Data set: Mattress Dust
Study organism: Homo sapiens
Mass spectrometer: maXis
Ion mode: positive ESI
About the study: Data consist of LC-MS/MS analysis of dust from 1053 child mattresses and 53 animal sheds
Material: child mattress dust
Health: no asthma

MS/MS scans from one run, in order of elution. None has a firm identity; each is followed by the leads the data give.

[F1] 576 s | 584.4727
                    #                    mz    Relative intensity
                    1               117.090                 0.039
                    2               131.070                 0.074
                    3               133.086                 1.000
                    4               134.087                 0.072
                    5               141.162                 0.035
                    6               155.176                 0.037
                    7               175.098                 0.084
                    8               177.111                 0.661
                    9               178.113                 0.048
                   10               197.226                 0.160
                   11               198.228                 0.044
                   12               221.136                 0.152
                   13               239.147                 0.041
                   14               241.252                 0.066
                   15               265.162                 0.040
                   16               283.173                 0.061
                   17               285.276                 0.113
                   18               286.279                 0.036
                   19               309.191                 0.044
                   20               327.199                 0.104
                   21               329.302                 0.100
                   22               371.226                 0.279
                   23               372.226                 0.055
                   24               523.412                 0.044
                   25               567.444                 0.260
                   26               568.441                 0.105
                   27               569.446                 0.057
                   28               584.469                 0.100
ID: Tentatively CCCCCCCCCCCCCCOCCOCCOCCOCCOCCOCCOCCOCCO or a related isomer (C30H62O9, [M+NH4]+). Likely class: Organooxygen compounds. (p = 0.52).
Peaks: 584.469 C30H66NO9+ precursor; 568.441 C29H62NO9+; 567.444 C30H63O9+; 372.226 C15H34NO9+; 371.226 C16H35O9+; 327.199 C14H31O8+; 309.191 C14H29O7+; 285.276 C18H37O2+; 283.173 C12H27O7+; 265.162 C12H25O6+; 241.252 C16H33O+; 239.147 C10H23O6+; 221.136 C10H21O5+; 197.226 C14H29+; 175.098 C8H15O4+; 133.086 C6H13O3+; 131.070 C6H11O3+
Possible structures for C30H62O9 [M+NH4]+ (probability): 0.52 CCCCCCCCCCCCCCOCCOCCOCCOCCOCCOCCOCCOCCO; 0.48 not listed

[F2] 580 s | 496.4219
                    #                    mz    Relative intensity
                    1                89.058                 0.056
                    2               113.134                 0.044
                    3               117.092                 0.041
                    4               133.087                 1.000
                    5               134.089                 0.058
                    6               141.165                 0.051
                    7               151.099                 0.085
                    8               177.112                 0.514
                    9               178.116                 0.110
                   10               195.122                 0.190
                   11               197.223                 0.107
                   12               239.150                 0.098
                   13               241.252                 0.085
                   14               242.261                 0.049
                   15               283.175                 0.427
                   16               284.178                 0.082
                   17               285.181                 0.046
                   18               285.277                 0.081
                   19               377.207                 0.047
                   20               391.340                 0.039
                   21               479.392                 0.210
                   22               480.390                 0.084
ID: C26H58NO7+; most likely C26H54O7 as [M+NH4]+. No structure assigned. Likely class: Organooxygen compounds. A better scan would help confirm this. (p = 0.89).
Peaks: 480.390 C25H54NO7+; 479.392 C26H55O7+; 283.175 C12H27O7+; 241.252 C16H33O+; 239.150 C10H23O6+; 195.122 C8H19O5+; 141.165 C10H21+; 117.092 C6H13O2+; 113.134 C8H17+
Possible structures for C26H54O7 [M+NH4]+ (probability): 0.42 3,6,9,12,15,18-Hexaoxadotriacontan-1-ol, CCCCCCCCCCCCCCOCCOCCOCCOCCOCCOCCO; 0.58 not listed

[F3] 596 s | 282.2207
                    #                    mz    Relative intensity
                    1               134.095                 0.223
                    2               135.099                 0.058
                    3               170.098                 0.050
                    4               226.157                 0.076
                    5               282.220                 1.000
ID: Likely DBDPA, CC(C)(C)c1ccc(Nc2ccc(C(C)(C)C)cc2)cc1 (C20H27N, [M+H]+). Likely class: Benzene and substituted derivatives. (p = 0.79).
Peaks: 282.220 C20H28N+ precursor; 226.157 C16H20N+ (*c1ccc(Nc2ccc(C(C)(C)C)cc2)cc1); 170.098 C12H12N+; 134.095 C9H12N+
Possible structures for C20H27N [M+H]+ (probability): 0.79 DBDPA, CC(C)(C)c1ccc(Nc2ccc(C(C)(C)C)cc2)cc1; 0.21 not listed

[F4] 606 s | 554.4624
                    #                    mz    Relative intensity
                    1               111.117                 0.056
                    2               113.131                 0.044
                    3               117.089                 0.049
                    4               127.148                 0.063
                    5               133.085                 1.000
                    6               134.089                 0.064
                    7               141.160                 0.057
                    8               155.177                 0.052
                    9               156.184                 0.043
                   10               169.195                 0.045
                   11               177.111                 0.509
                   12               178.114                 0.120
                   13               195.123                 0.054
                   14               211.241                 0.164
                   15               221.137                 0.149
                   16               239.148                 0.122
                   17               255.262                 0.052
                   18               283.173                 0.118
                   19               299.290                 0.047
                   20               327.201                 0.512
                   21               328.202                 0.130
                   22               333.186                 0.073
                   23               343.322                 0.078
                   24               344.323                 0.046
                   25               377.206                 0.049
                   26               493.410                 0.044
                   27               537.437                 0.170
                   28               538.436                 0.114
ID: Tentatively CCCCCCCCCCCCCCCOCCOCCOCCOCCOCCOCCOCCO or a related isomer (C29H60O8, [M+NH4]+). Likely class: Organooxygen compounds. (p = 0.54).
Peaks: 538.436 C28H60NO8+; 537.437 C29H61O8+; 493.410 C27H57O7+; 327.201 C14H31O8+; 283.173 C12H27O7+; 239.148 C10H23O6+; 211.241 C15H31+; 195.123 C8H19O5+; 169.195 C12H25+; 127.148 C9H19+; 117.089 C6H13O2+; 113.131 C8H17+; 111.117 C8H15+
Possible structures for C29H60O8 [M+NH4]+ (probability): 0.54 CCCCCCCCCCCCCCCOCCOCCOCCOCCOCCOCCOCCO; 0.46 not listed

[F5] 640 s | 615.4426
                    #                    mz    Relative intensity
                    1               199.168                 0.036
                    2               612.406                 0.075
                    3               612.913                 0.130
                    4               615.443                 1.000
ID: The ion is C32H64NaO9+. This ion alone may not settle the call.

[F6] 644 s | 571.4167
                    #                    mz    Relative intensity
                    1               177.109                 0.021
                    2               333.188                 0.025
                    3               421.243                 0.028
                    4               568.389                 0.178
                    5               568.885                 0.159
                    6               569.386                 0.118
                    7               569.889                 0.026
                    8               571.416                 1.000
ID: The ion is C30H60NaO8+. This ion alone may not settle the call.

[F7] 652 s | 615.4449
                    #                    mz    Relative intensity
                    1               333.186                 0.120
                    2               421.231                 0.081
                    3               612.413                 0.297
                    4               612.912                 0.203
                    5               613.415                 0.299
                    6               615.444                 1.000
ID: The ion is C32H64NaO9+. This ion alone may not settle the call.

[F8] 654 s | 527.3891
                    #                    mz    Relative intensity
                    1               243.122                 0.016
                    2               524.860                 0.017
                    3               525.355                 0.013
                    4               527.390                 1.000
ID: Ion formula probably C28H56NaO7+. This ion alone may not settle the call.

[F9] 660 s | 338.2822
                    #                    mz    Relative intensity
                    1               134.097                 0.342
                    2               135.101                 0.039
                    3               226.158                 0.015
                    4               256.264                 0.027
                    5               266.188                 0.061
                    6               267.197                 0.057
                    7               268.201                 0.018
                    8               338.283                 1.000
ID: Likely CC(C)(C)CC(C)(C)c1ccc(Nc2ccc(C(C)(C)C)cc2)cc1 (C24H35N, [M+H]+). Likely class: Benzene and substituted derivatives. (p = 0.75).
Peaks: 338.283 C24H36N+ precursor; 266.188 C19H24N+ (*C(C)(C)c1ccc(Nc2ccc(C(C)(C)C)cc2)cc1); 226.158 C16H20N+ (*c1ccc(Nc2ccc(C(C)(C)C)cc2)cc1); 134.097 C9H12N+
Possible structures for C24H35N [M+H]+ (probability): 0.75 CC(C)(C)CC(C)(C)c1ccc(Nc2ccc(C(C)(C)C)cc2)cc1; 0.25 not listed

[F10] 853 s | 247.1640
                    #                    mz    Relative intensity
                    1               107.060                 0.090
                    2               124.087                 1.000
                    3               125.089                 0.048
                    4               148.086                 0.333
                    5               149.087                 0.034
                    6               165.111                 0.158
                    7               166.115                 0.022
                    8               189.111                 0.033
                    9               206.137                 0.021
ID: Ion formula probably C12H19N6+. (p = 0.74).
Peaks: 148.086 C8H10N3+; 124.087 C6H10N3+; 107.060 C6H7N2+

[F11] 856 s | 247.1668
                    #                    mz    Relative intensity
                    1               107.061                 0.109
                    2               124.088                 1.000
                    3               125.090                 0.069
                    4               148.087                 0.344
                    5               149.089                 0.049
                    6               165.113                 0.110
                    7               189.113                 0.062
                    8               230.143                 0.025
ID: Ion formula probably C12H19N6+. (p = 0.74).
Peaks: 189.113 C10H13N4+; 165.113 C8H13N4+; 148.087 C8H10N3+; 124.088 C6H10N3+; 107.061 C6H7N2+
